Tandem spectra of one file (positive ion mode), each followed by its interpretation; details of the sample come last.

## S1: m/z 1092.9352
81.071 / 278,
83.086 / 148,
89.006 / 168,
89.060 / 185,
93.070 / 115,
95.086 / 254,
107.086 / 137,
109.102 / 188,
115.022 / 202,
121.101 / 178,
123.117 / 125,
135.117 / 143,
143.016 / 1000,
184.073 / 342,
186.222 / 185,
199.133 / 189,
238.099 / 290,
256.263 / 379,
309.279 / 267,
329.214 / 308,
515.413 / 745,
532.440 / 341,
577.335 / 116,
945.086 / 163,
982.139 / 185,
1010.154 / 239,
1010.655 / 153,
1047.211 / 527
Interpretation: Small ions: 109.102 C8H13+, 107.086 C8H11+, 95.086 C7H11+, 93.070 C7H9+, 89.060 C4H9O2+, 83.086 C6H11+, 81.071 C6H9+. Formula: undetermined. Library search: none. Collision energy 25.

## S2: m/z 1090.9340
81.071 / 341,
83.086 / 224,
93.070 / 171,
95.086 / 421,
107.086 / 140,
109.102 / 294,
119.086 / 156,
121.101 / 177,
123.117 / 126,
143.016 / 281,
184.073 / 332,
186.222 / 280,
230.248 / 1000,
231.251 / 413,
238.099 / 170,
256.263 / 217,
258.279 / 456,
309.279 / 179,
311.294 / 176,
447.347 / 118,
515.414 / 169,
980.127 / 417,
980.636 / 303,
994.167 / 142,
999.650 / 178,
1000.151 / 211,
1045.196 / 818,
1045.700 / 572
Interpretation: Small ions: 109.102 C8H13+, 107.086 C8H11+, 95.086 C7H11+, 93.070 C7H9+, 83.086 C6H11+, 81.071 C6H9+. Formula: undetermined. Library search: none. Collision energy 25.

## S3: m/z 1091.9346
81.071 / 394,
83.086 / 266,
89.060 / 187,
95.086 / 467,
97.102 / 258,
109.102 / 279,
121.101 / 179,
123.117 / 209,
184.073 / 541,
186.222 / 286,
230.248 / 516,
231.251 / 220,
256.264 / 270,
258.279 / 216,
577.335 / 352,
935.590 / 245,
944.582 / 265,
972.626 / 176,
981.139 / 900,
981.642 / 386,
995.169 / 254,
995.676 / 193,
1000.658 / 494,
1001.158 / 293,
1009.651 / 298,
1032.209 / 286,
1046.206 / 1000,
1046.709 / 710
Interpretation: Small ions: 109.102 C8H13+, 97.102 C7H13+, 95.086 C7H11+, 89.060 C4H9O2+, 83.086 C6H11+, 81.071 C6H9+. Formula: undetermined. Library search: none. Collision energy 25.

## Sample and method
Species: Mus musculus
Mass spectrometer: Thermo Q Exactive Plus Orbitrap
Preparation in this study: Liver homogenized in water, extracted with CHCl3/MeOH with internal standards, phase separation with ammonium acetate; direct infusion ESI positive on Q Exactive Plus, LipidXplorer quantification.
Material: liver
Treatment: 50 nm polystyrene nanoplastic
Time: 12 weeks
Dose: 100 mg/kg body weight weekly
Run details: condition: 50 nm
Project: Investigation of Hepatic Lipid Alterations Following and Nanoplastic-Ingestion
